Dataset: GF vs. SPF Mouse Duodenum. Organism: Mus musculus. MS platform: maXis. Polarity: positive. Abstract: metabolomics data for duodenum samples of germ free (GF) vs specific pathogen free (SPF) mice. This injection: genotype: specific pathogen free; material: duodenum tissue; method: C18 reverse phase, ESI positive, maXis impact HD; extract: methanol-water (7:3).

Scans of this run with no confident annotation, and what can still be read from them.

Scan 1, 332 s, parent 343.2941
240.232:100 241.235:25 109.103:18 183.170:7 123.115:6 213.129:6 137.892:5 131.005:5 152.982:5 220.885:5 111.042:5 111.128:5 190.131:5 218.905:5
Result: Ion formula C19H39N2O3+; adduct and structure open. Likely class: Carboxylic acids and derivatives. A better scan would help confirm this.
Assigned peaks: 240.232 = C15H30NO+

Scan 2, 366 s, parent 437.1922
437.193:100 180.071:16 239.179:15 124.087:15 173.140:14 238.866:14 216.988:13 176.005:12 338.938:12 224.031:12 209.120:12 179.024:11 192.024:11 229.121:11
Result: Tentative composition C24H30NaO6+. A better scan would help confirm this.

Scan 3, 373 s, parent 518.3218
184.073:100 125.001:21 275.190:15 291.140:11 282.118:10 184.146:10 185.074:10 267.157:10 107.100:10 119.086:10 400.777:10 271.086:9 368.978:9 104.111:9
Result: A weak lead: LPC 18:3, C26H48NO7P, [M+H]+. A better scan would help confirm this.
Assigned peaks: 119.086 = C9H11+; 125.001 = C2H6O4P+; 184.073 = C5H15NO4P+

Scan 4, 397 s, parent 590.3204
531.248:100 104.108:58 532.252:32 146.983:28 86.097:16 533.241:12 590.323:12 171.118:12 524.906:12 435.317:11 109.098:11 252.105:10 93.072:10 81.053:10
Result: A weak lead: LPC 22:6, C30H50NO7P, [M+Na]+.

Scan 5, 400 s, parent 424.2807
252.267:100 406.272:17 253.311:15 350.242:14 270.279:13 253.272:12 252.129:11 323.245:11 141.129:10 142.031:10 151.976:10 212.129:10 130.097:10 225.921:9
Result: A weak lead: LPE O-15:1, C20H42NO6P, [M+H]+.
Assigned peaks: 212.129 = C11H18NO3+; 252.267 = C17H34N+; 270.279 = C17H36NO+; 323.245 = C19H33NO3+•; 406.272 = C20H41NO5P+ loss of H2O

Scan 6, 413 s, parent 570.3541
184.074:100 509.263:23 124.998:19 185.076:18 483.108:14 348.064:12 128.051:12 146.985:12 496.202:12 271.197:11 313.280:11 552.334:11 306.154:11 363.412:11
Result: Ion formula C30H53NO7P+; adduct and structure open. Much of the strong signal is not assigned to this ion.

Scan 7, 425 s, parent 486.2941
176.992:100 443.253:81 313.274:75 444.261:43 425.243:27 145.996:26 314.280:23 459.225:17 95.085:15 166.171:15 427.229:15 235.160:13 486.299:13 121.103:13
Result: A weak lead: LPE O-18:2, C23H46NO6P, [M+Na]+.
Assigned peaks: 95.085 = C7H11+; 176.992 = C3H7NaO5P+; 313.274 = C19H37O3+; 425.243 = C21H39NaO5P+ loss of C2H7NO; 443.253 = C21H41NaO6P+ loss of C2H5N; 486.299 = precursor

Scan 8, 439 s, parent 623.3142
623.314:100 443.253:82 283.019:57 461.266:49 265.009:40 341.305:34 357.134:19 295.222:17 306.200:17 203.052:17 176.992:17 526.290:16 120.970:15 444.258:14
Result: A weak lead: LPI 18:0, C27H53O12P, [M+Na]+. A better scan would help confirm this.
Assigned peaks: 176.992 = C3H7NaO5P+; 203.052 = C6H12NaO6+; 265.009 = C6H11NaO8P+; 283.019 = C6H13NaO9P+; 341.305 = C21H41O3+; 443.253 = C21H41NaO6P+; 623.314 = precursor

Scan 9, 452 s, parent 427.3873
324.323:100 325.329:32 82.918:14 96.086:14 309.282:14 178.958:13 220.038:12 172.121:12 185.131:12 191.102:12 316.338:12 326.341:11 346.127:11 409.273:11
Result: Tentative composition C25H51N2O3+. A better scan would help confirm this.

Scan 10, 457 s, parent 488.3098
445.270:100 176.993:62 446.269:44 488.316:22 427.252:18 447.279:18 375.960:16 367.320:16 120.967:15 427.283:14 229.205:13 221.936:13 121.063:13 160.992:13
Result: A weak lead: LPE O-18:1, C23H48NO6P, [M+Na]+.

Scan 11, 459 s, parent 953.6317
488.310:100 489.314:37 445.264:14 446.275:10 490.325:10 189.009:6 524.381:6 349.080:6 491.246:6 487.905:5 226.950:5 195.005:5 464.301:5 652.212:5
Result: A weak lead: LPE O-18:1, C23H48NO6P, [2M+Na]+. Another ion of the same compound would help confirm this.
Assigned peaks: 226.950 = C4H5O7P2+; 488.310 = C23H48NNaO6P+

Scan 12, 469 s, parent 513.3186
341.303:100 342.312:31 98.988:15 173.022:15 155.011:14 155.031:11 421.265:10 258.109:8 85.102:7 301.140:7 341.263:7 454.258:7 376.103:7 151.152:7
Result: Ion formula C24H50O9P+; adduct and structure open.

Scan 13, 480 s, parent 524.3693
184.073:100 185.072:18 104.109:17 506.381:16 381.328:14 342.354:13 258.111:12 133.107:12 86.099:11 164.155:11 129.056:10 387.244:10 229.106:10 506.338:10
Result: Tentative composition C26H55NO7P+. Likely class: Glycerophospholipids.
Assigned peaks: 184.073 = C5H15NO4P+; 258.111 = C8H21NO6P+

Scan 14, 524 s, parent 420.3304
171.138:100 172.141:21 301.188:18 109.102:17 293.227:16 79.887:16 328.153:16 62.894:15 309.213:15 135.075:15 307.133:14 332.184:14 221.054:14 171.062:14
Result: Fragments with one fitting formula: 171.138 C10H19O2+. No confident formula. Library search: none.

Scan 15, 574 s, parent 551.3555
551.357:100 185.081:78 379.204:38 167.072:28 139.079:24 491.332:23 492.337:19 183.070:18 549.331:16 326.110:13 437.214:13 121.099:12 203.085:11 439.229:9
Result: No confident formula. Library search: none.

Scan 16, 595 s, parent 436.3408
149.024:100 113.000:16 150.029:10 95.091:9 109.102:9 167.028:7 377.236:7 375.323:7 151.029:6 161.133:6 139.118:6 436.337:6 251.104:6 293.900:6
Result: Tentative composition C26H46NO4+. A better scan would help confirm this.
Assigned peaks: 109.102 = C8H13+; 149.024 = C8H5O3+; 161.133 = C12H17+

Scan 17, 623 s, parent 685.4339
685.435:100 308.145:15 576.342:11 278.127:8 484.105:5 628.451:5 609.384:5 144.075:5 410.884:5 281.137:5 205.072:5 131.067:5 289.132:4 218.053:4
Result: Ion formula C42H63NaO4P+; adduct and structure open. Another ion of the same compound would help confirm this.

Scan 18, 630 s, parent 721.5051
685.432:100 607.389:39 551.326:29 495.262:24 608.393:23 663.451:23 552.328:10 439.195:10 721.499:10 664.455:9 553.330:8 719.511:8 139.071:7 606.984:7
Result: Tentative composition C44H70N2O4P+. Another ion of the same compound would help confirm this.

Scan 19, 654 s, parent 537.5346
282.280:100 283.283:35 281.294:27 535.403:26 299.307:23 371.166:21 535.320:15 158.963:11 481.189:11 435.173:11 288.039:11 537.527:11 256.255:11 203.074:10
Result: Tentative composition C34H69N2O2+.

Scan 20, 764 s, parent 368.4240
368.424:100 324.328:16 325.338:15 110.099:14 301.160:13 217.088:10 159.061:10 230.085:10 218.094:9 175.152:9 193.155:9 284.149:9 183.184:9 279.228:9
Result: Tentative composition C25H54N+. A better scan would help confirm this.
